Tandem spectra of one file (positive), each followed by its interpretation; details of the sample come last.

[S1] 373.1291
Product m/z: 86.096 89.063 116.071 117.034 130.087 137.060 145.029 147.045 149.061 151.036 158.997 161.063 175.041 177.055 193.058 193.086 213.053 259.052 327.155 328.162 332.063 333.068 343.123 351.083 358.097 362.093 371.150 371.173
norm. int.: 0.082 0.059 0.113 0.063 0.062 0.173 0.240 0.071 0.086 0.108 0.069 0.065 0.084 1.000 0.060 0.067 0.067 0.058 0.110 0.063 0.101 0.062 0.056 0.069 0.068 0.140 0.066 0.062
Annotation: Ion C20H21O7+, likely [M+H]+ of C20H20O7; structure open. A better scan would help confirm this. Estimated probability 0.73. Observed at 2.0 min.
Annotated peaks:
- 117.034 = C8H5O+
- 137.060 = C8H9O2+
- 177.055 = C10H9O3+
- 193.086 = C11H13O3+
Structure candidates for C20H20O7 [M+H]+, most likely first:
- COc1cc(C=CC(=O)OC(Cc2ccc(C)c(O)c2)C(=O)O)ccc1O, p=0.07
- COc1cc(C=CC(=O)OC(Cc2ccc(O)c(C)c2)C(=O)O)ccc1O, p=0.05
- COc1cc(C=CC(=O)OCC(=O)Cc2ccc(O)c(OC)c2)ccc1O, p=0.04
- COc1cc(C=CC(=O)OCC(=O)c2ccc(OC)c(OC)c2)ccc1O, p=0.03
- other, p=0.81

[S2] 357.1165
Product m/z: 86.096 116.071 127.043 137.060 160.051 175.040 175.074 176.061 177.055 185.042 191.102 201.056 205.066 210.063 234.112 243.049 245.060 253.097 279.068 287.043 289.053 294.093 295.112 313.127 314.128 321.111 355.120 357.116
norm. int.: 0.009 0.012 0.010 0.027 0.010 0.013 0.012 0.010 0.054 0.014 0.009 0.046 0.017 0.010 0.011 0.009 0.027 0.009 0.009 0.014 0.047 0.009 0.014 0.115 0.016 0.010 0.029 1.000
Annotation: Ion formula probably C14H22NaO9+. A better scan would help confirm this. Estimated probability 0.81. Observed at 2.0 min.
Annotated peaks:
- 137.060 = C8H9O2+
- 175.074 = C11H11O2+
- 177.055 = C10H9O3+
- 185.042 = C6H10NaO5+
- 243.049 = C10H11O7+
- 279.068 = C8H16NaO9+ (loss of C6H6)
- 289.053 = C9H14NaO9+ (loss of C5H8)
- 313.127 = C13H22NaO7+ (loss of CO2)
- 357.116 = C14H22NaO9+ precursor

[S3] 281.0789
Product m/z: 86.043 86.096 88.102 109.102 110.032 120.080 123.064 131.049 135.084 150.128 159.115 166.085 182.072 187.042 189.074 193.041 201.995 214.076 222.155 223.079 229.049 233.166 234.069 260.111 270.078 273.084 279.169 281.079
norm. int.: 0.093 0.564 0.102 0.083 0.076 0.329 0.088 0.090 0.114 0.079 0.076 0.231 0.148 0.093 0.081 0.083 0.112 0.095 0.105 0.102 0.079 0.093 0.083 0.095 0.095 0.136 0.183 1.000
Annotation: Small ions: 120.080 C8H10N+, 86.096 C5H12N+. No formula scored well. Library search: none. Observed at 2.0 min.

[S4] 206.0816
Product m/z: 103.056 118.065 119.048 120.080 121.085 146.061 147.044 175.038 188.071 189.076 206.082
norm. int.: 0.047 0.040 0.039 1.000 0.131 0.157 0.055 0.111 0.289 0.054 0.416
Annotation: Ion C11H12NO3+, likely [M+H]+ of C11H11NO3; structure open. A better scan would help confirm this. Estimated probability 0.84. Observed at 1.9 min.
Annotated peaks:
- 120.080 = C8H10N+ (loss of C3H2O3)
- 147.044 = C9H7O2+ (loss of C2H5NO)
- 175.038 = C10H7O3+ (loss of CH5N)
- 188.071 = C11H10NO2+ (loss of H2O)
- 206.082 = C11H12NO3+ precursor

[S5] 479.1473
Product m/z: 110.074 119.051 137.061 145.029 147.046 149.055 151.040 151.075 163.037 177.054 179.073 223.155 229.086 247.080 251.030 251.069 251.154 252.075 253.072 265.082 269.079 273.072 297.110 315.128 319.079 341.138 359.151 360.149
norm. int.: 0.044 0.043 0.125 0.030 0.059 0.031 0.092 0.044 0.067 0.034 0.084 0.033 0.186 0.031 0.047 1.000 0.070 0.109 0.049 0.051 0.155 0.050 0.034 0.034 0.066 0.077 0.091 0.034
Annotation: The ion is C28H24NaO6+. A better scan would help confirm this. Estimated probability 0.97. Observed at 2.0 min.
Annotated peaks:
- 151.040 = C8H7O3+
- 151.075 = C9H11O2+
- 163.037 = C7H8NaO3+
- 229.086 = C14H13O3+
- 251.069 = C16H11O3+
- 265.082 = C15H14NaO3+
- 269.079 = C14H14NaO4+
- 273.072 = C13H14NaO5+
- 341.138 = C20H21O5+

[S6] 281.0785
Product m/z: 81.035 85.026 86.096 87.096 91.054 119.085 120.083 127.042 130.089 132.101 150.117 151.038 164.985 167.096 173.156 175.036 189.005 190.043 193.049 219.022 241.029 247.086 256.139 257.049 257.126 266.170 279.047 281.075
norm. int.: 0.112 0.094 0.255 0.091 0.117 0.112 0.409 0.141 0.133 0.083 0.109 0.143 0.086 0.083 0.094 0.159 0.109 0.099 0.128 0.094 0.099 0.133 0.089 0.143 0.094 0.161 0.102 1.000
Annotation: Small ions: 91.054 C7H7+, 86.096 C5H12N+. No formula scored well. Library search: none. Observed at 2.0 min.

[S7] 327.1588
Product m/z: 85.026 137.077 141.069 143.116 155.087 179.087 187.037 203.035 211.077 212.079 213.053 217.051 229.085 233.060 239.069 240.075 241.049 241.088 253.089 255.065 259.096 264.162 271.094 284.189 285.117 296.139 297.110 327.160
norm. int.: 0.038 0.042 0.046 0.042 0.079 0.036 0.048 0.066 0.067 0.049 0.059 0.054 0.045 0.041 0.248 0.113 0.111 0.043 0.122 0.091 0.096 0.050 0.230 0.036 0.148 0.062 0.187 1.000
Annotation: The ion is C20H23O4+. A better scan would help confirm this. Observed at 2.0 min.

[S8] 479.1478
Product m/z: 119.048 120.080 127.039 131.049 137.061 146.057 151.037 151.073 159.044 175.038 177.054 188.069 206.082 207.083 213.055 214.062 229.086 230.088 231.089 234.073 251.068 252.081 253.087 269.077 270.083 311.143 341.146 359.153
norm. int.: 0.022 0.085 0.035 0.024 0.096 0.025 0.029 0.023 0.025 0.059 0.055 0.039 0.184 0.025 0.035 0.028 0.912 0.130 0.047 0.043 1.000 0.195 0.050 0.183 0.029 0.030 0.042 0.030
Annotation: Ion formula probably C28H24NaO6+. Estimated probability 0.51. Observed at 1.9 min.
Annotated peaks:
- 175.038 = C10H7O3+
- 177.054 = C10H9O3+
- 229.086 = C14H13O3+
- 251.068 = C14H12NaO3+
- 269.077 = C14H14NaO4+

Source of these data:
Organism: Citrus sinensis
Acquired on: maXis 4G
Study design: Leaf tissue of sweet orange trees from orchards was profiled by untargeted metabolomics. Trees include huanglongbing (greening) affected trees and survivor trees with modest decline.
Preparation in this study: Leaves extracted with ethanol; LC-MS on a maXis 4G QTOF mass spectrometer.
Extract: ethanol
Material: leaf
Method: maXis 4G LC-MS
Project: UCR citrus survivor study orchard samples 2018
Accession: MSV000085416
